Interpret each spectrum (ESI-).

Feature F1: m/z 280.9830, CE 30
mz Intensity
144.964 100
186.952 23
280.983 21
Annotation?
Likely inorganic or metal-containing ion. (p = 0.80) The spectrum may be mixed. It comes off at 1152 s.

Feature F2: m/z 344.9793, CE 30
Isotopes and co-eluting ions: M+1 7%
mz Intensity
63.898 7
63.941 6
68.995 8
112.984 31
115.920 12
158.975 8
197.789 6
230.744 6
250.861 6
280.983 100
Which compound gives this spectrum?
Likely inorganic or metal-containing ion. A better scan would help confirm this. (p = 0.78). It comes off at 1156 s.

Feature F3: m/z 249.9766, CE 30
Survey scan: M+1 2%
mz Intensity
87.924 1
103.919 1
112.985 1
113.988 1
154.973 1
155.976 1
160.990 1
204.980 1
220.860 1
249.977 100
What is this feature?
Likely inorganic or metal-containing ion. (p = 0.80). It comes off at 1156 s.

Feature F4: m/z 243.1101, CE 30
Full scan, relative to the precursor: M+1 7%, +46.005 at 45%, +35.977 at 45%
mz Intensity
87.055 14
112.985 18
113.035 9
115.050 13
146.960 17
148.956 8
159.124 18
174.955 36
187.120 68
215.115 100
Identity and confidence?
Reads as magnesium adduct ion (MgC11H15N4O-). (p = 0.50). It comes off at 1154 s.

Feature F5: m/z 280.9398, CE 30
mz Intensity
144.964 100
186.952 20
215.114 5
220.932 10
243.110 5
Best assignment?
Likely inorganic or metal-containing ion. (p = 0.80) The spectrum may be mixed. It comes off at 1155 s.

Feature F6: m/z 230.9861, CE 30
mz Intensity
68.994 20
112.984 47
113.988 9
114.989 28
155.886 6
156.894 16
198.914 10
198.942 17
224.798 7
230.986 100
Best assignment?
Likely inorganic or metal-containing ion. (p = 0.80). It comes off at 1155 s.

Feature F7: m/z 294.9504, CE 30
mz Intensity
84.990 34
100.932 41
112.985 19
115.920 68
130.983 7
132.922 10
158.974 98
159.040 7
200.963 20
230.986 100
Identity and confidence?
Likely inorganic or metal-containing ion. (p = 0.80) The spectrum may be mixed. It comes off at 1153 s.

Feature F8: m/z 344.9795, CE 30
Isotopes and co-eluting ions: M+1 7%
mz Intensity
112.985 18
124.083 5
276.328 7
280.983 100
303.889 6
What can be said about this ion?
Likely inorganic or metal-containing ion. (p = 0.65). It comes off at 1150 s.

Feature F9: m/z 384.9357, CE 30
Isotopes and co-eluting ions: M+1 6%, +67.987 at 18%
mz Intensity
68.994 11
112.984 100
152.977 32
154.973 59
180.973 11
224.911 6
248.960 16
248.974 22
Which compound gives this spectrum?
Likely inorganic or metal-containing ion. (p = 0.80). It comes off at 1155 s.

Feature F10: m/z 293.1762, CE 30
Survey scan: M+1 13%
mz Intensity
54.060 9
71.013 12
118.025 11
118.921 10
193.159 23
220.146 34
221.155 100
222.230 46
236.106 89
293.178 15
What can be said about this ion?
Ion C17H25O4-, likely [M-H]- of C17H26O4; structure open. A better scan would help confirm this. (p = 0.92). It comes off at 1151 s.
Candidates for C17H26O4 [M-H]-, with the chance of each: CC(C)(C)C1=CC(O)(CCC(=O)O)C=C(C(C)(C)C)C1=O, p=33% | CCOC(=O)C1=CC(O)(C(C)(C)C)C(=O)C(C(C)(C)C)=C1, p=4% | (3,5-ditert-butyl-4-hydroxyphenyl) 3-hydroxypropanoate, CC(C)(C)c1cc(OC(=O)CCO)cc(C(C)(C)C)c1O, p=4% | other, p=59%
Annotated peaks: 293.178 C17H25O4- (precursor) | 236.106 C13H16O4-• | 221.155 C14H21O2- | 220.146 C14H20O2-• | 193.159 C13H21O-

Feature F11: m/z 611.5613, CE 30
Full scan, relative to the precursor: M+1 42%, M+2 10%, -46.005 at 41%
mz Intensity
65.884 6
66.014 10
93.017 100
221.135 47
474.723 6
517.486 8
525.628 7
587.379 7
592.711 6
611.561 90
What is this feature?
Likely inorganic or metal-containing ion. A better scan would help confirm this. (p = 0.78). It comes off at 1156 s.

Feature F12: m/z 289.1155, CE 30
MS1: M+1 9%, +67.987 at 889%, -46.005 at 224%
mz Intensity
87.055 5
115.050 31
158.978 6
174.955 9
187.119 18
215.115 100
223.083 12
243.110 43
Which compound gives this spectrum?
Best ion formula, uncertain: C10H17N4O6-. (p = 0.72). It comes off at 1151 s.
Annotated peaks: 243.110 C9H15N4O4- | 223.083 C9H11N4O3- | 215.115 C8H15N4O3- | 187.119 C7H15N4O2-

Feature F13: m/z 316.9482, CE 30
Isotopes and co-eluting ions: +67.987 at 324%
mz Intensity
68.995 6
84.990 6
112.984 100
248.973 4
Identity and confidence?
Likely inorganic or metal-containing ion. (p = 0.80). It comes off at 1151 s.

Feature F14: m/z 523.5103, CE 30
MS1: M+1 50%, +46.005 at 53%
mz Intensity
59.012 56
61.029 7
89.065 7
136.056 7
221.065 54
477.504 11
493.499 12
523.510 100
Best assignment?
Best ion formula, uncertain: C34H67O3-. It comes off at 1156 s.

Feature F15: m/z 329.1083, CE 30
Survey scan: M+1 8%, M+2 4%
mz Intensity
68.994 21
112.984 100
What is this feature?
Ion C10H16F3N4O5-, likely [M+CF3COO]- of C8H16N4O3; structure open. This ion alone may not settle the call. (p = 0.82). It comes off at 1150 s.
Annotated peaks: 112.984 C2F3O2-

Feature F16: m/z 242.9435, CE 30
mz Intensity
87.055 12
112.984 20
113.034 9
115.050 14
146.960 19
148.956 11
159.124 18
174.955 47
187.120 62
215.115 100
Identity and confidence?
Unknown. The spectrum may be mixed. It comes off at 1153 s.

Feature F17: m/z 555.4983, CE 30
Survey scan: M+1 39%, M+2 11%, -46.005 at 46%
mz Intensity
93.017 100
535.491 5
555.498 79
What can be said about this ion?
Best ion formula, uncertain: C34H67O5-. This ion alone may not settle the call. Much of the strong signal is not assigned to this ion. It comes off at 1157 s.

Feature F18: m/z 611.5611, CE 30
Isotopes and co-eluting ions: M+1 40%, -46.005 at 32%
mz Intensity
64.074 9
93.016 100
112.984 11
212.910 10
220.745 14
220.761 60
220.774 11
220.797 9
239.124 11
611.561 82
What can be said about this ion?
Likely inorganic or metal-containing ion. (p = 0.80). It comes off at 1151 s.

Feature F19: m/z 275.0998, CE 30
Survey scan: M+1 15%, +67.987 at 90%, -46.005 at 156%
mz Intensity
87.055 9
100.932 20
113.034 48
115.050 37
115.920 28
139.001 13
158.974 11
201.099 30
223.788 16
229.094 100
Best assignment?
Best ion formula, uncertain: C9H15N4O6-. It comes off at 1152 s.

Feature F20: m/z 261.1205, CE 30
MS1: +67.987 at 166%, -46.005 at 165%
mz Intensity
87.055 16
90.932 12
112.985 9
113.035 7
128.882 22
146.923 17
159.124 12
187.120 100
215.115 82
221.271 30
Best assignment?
Best ion formula, uncertain: C9H17N4O5-. (p = 0.71). It comes off at 1153 s.
Annotated peaks: 215.115 C8H15N4O3- | 187.120 C7H15N4O2- | 159.124 C6H15N4O- | 113.035 C4H5N2O2-

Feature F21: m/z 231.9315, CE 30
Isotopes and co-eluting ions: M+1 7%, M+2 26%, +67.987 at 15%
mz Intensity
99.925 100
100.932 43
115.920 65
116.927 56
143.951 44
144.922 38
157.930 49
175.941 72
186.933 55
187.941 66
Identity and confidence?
Likely inorganic or metal-containing ion. (p = 0.80). It comes off at 1152 s.

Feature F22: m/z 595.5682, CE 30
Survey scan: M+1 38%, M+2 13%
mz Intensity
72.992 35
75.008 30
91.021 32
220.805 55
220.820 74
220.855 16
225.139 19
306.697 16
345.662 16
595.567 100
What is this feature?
Likely inorganic or metal-containing ion. (p = 0.65). It comes off at 1157 s.

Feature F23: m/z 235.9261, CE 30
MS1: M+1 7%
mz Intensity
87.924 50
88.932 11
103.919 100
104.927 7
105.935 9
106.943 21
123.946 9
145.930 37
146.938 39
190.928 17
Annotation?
Likely inorganic or metal-containing ion. (p = 0.80). It comes off at 1153 s.

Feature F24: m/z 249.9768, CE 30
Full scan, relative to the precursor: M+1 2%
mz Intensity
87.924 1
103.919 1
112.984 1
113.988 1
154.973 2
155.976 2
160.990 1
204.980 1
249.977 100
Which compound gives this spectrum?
Likely inorganic or metal-containing ion. (p = 0.80). It comes off at 1151 s.

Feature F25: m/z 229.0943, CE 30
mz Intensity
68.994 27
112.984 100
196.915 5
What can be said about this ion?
Best ion formula, uncertain: C8H13N4O4-. This ion alone may not settle the call. Much of the strong signal is not assigned to this ion. The spectrum may be mixed. It comes off at 1152 s.

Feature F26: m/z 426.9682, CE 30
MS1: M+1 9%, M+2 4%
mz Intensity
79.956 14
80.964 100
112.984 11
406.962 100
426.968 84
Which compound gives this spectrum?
Likely inorganic or metal-containing ion. (p = 0.80). It comes off at 1155 s.

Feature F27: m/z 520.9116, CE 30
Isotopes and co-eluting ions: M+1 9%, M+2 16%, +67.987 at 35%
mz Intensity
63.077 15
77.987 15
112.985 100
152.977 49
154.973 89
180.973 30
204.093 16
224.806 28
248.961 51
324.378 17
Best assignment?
Likely inorganic or metal-containing ion. (p = 0.80). It comes off at 1154 s.

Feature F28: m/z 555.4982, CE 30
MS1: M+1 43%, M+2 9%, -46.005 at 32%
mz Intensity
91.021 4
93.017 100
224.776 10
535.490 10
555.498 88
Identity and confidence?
Best ion formula, uncertain: C34H67O5-. This ion alone may not settle the call. Much of the strong signal is not assigned to this ion. It comes off at 1151 s.

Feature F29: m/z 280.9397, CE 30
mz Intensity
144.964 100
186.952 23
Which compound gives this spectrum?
Likely inorganic or metal-containing ion. (p = 0.80). It comes off at 1150 s.

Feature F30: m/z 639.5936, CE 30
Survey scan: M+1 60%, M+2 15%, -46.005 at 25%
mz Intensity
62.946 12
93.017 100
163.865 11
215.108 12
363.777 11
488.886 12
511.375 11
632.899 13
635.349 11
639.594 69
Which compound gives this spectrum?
Best ion formula, uncertain: C40H79O5-. This ion alone may not settle the call. Much of the strong signal is not assigned to this ion. It comes off at 1154 s.

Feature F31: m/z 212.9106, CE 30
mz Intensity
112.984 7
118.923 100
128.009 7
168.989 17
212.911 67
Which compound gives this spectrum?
Likely inorganic or metal-containing ion. (p = 0.80). It comes off at 1152 s.

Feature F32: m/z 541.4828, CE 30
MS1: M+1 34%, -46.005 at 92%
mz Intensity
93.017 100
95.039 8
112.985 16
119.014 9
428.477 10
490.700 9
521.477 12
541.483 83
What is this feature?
Composition C33H65O5-; not identified further. This ion alone may not settle the call. Much of the strong signal is not assigned to this ion. It comes off at 1153 s.

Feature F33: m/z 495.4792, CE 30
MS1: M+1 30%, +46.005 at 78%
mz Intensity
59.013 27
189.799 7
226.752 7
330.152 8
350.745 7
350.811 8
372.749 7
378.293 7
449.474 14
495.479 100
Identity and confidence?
Best ion formula, uncertain: C32H63O3-. It comes off at 1154 s.

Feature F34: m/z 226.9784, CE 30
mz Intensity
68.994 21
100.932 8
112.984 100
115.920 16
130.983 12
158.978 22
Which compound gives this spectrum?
Likely inorganic or metal-containing ion. (p = 0.80). It comes off at 1155 s.

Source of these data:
Mass spectrometer: Thermo Q Exactive HF-X Orbitrap
Method: reversed phase C30, polarity switching
Run type: pooled QC
This injection: sec fraction: QC Pool; sample source: Plasma VLDL Fraction; chromatography: Reversed phase; Thermo Accucore C30 (150 x 2.1 mm, 2.6 µm); material: Blood (plasma)
Data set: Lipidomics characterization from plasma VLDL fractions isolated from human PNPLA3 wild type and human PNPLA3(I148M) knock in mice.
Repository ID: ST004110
